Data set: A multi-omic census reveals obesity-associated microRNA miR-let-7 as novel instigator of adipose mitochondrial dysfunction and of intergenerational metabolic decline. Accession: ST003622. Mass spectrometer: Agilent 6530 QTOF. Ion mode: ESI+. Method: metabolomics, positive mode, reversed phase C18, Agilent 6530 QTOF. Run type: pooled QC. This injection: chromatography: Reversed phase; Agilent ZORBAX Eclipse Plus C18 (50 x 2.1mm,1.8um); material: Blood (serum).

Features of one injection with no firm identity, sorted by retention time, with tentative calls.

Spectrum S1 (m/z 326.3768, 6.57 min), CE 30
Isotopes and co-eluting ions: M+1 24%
tall, over 33%: 326.3776 [C22H48N+ (precursor)], 186.2211 [C12H28N+]
medium, 8 to 33%: 57.0704 [C4H9+], 43.0551 [C3H7+], 58.0662 [C3H8N+], 46.0659 [C2H8N+], 187.2243, 71.0864 [C5H11+]
short, up to 8%: 184.2054 [C12H26N+], 85.1022 [C6H13+], 41.0392 [C3H5+]
What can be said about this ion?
[M]+ of C22H48N; probably Didecyl-dimethylammonium, CCCCCCCCCC[N+](C)(C)CCCCCCCCCC or a near isomer. Class: Organonitrogen compounds.
Candidates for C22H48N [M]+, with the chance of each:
  Didecyl-dimethylammonium, CCCCCCCCCC[N+](C)(C)CCCCCCCCCC: 0.47
  none of these: 0.53

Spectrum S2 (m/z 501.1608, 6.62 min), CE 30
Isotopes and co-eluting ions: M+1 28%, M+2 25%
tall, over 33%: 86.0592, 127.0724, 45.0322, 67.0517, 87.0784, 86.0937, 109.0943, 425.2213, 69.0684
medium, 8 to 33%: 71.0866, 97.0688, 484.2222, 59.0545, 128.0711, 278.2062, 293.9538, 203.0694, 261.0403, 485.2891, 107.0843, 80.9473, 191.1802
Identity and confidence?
Low-mass fragments fit 128.0711 C6H10NO2+.

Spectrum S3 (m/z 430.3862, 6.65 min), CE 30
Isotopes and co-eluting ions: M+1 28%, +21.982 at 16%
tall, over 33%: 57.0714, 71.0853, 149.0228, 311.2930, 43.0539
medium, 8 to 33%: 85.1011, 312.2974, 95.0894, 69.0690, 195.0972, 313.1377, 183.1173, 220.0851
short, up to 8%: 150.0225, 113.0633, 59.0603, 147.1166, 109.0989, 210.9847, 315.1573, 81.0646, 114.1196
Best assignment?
Low-mass fragments fit 147.1166 C11H15+, 85.1011 C6H13+, 71.0853 C5H11+, 59.0603 C2H7N2+, 43.0539 C3H7+.

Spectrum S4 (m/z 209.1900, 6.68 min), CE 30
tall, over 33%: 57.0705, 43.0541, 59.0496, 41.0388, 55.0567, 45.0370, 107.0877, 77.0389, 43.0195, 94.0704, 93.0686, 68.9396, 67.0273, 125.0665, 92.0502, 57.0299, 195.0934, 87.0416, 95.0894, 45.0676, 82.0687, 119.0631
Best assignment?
Tentative composition C14H25O+. Some main peaks are unassigned, so the spectrum may be mixed.

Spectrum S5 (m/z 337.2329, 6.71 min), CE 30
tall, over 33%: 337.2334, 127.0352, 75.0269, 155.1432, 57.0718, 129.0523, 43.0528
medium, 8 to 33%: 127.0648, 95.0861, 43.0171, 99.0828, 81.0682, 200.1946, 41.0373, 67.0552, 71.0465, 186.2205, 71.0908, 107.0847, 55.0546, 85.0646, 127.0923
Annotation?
Low-mass fragments fit 95.0861 C7H11+, 67.0552 C5H7+, 55.0546 C4H7+, 43.0171 C2H3O+.

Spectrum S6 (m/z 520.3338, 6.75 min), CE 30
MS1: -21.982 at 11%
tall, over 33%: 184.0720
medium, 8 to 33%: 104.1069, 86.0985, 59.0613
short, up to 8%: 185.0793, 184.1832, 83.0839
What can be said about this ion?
Low-mass fragments fit 104.1069 C5H14NO+, 59.0613 C2H7N2+. Often a marker: 104.1069 (choline); isomers are possible.

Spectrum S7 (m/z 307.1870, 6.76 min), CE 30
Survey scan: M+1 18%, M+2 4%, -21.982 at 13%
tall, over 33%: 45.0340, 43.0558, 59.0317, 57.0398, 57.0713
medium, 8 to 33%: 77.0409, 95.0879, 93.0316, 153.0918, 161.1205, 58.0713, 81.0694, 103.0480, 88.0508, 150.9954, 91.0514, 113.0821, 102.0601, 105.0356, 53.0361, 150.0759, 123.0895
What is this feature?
Tentative composition C16H28NaO4+. This ion alone may not settle the call. Some main peaks are unassigned, so the spectrum may be mixed.

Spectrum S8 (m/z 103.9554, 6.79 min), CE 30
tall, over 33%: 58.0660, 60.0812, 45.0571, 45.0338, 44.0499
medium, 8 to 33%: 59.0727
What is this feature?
Not annotated. The spectrum may be mixed.

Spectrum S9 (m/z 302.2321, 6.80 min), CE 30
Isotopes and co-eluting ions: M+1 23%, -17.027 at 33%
tall, over 33%: 67.0551 [C5H7+], 113.0586, 91.0549 [C7H7+], 85.0638
medium, 8 to 33%: 95.0861 [C7H11+], 68.0592, 41.0371, 58.0683, 81.0680, 57.0712, 69.0740, 43.0214, 85.0911
short, up to 8%: 92.0534, 82.0790, 43.0563, 130.0292, 74.0578, 101.0580, 85.1166, 59.0653, 69.0324
What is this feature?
Tentative composition C16H32NO4+. This scan alone may not settle the call.

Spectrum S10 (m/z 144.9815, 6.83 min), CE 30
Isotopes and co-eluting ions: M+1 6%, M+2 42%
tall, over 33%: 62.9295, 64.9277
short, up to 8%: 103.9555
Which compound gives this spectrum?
Reads as inorganic or metal-containing ion.

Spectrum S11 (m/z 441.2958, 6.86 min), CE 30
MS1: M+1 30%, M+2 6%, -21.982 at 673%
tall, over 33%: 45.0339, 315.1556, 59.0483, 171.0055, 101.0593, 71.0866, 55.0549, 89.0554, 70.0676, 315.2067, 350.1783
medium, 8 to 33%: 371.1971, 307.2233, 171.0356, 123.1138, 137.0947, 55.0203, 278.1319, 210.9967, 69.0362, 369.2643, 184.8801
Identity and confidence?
Low-mass fragments fit 59.0483 C3H7O+, 55.0549 C4H7+, 45.0339 C2H5O+.

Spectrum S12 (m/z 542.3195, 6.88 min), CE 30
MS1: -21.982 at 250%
tall, over 33%: 104.1065 [C5H14NO+], 184.0710, 483.2460, 127.0735 [C5H12NaO2+], 146.9824 [C2H5NaO4P+]
medium, 8 to 33%: 86.0986, 484.2607, 59.0489 [C3H7O+], 359.1280, 128.0775, 45.0359, 485.2602, 105.1115, 60.0822, 542.3148, 457.1978
short, up to 8%: 199.1726, 101.0570, 71.0691, 373.1658, 131.0756, 127.1316
What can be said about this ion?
A weak lead: LPC 18:2, C26H50NO7P, [M+Na]+.

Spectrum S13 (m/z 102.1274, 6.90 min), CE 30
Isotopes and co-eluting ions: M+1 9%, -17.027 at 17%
tall, over 33%: 58.0662 [C3H8N+]
medium, 8 to 33%: 45.0574, 44.0500 [C2H6N+], 45.0335, 60.0815 [C3H10N+]
short, up to 8%: 59.0712
What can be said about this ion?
Tentative composition C6H16N+. The call may need more than this one scan.
Candidates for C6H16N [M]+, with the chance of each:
  trimethyl(propyl)azanium, CCC[N+](C)(C)C: 0.37
  trimethyl(propan-2-yl)azanium, CC(C)[N+](C)(C)C: 0.04
  none of these: 0.59

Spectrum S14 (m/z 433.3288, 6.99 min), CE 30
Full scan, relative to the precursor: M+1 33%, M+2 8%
tall, over 33%: 71.0866 [C5H11+], 57.0696 [C4H9+], 149.0238 [C8H5O3+], 85.1015 [C6H13+], 43.0548 [C3H7+]
medium, 8 to 33%: 313.1439, 212.1167, 150.0257, 314.1444
short, up to 8%: 86.1021, 184.8855, 94.0628, 240.1123, 195.0849, 58.0718, 80.9479, 220.0809, 127.0782, 72.0937, 149.1103, 44.0563, 96.9145
Best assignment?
Tentative composition C27H45O4+. The call may need more than this one scan.

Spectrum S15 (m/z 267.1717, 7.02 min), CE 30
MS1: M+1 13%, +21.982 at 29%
tall, over 33%: 98.9847 [H4O4P+]
short, up to 8%: 80.9743 [H2O3P+], 57.0706 [C4H9+]
Best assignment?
[M+H]+ of C12H27O4P; best candidate, uncertain: Tributyl phosphate, CCCCOP(=O)(OCCCC)OCCCC.
Candidates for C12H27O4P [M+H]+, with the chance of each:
  Tributyl phosphate, CCCCOP(=O)(OCCCC)OCCCC: 0.51
  Triisobutyl phosphate, CC(C)COP(=O)(OCC(C)C)OCC(C)C: 0.06
  none of these: 0.43

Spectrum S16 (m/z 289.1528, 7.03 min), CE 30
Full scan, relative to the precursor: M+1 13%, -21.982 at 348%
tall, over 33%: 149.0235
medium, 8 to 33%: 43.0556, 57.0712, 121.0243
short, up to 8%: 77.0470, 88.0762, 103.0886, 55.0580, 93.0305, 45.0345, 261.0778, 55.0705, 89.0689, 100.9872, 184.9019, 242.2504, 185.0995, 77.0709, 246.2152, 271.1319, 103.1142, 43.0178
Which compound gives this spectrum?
Composition C12H27NaO4P+; not identified further. This ion alone may not settle the call.

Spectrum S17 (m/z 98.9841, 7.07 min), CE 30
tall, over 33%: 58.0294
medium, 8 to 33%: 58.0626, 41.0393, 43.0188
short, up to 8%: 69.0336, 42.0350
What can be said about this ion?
Composition H4O4P+; not identified further. Possibly formed in the source. Some main peaks are unassigned, so the spectrum may be mixed.

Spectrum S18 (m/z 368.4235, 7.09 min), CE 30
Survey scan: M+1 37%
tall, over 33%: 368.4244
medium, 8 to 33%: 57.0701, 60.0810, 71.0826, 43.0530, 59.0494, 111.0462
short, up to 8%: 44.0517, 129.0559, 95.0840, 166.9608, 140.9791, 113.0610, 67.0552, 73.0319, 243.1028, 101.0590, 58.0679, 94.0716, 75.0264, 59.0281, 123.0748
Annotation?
Tentative composition C25H54N+. The call may need more than this one scan.

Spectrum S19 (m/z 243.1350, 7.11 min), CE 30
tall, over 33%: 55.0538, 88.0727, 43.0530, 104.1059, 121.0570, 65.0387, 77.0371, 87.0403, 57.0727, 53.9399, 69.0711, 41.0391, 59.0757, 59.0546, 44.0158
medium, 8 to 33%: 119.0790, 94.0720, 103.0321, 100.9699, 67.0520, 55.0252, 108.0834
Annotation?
Low-mass fragments fit 65.0387 C5H5+, 55.0538 C4H7+, 41.0391 C3H5+.

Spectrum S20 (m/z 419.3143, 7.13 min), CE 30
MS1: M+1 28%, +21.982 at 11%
tall, over 33%: 149.0235 [C8H5O3+], 71.0863 [C5H11+], 57.0707 [C4H9+]
medium, 8 to 33%: 43.0551 [C3H7+], 85.1017 [C6H13+], 150.0266
short, up to 8%: 72.0894
Annotation?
[M+H]+ of C26H42O4; a weak lead is Diisononyl phthalate, CC(C)CCCCCCOC(=O)c1ccccc1C(=O)OCCCCCCC(C)C or something close to it. Class: Benzene and substituted derivatives.
Candidates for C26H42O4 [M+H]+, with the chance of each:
  Diisononyl phthalate, CC(C)CCCCCCOC(=O)c1ccccc1C(=O)OCCCCCCC(C)C: 0.59
  Bis(3,5,5-trimethylhexyl) phthalate, CC(CCOC(=O)c1ccccc1C(=O)OCCC(C)CC(C)(C)C)CC(C)(C)C: 0.08
  none of these: 0.33

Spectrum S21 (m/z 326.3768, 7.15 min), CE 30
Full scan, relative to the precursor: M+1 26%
tall, over 33%: 326.3788 [C22H48N+ (precursor)], 186.2228 [C12H28N+], 57.0704 [C4H9+]
medium, 8 to 33%: 43.0547 [C3H7+], 58.0668, 46.0658 [C2H8N+], 71.0854 [C5H11+], 67.0549, 137.0217, 187.2244
short, up to 8%: 85.0648, 85.1007 [C6H13+], 184.2037, 59.0666, 55.0553 [C4H7+], 41.0383 [C3H5+]
Which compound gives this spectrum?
[M]+ of C22H48N; a weak lead is Didecyl-dimethylammonium, CCCCCCCCCC[N+](C)(C)CCCCCCCCCC or something close to it. Class: Organonitrogen compounds.
Candidates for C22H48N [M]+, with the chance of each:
  Didecyl-dimethylammonium, CCCCCCCCCC[N+](C)(C)CCCCCCCCCC: 0.35
  none of these: 0.65

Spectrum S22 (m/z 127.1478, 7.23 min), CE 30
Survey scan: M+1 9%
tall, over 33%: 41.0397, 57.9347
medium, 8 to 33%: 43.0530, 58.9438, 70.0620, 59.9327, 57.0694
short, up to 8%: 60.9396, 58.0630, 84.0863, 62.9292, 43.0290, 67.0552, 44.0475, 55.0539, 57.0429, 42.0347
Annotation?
Tentative composition C9H19+.
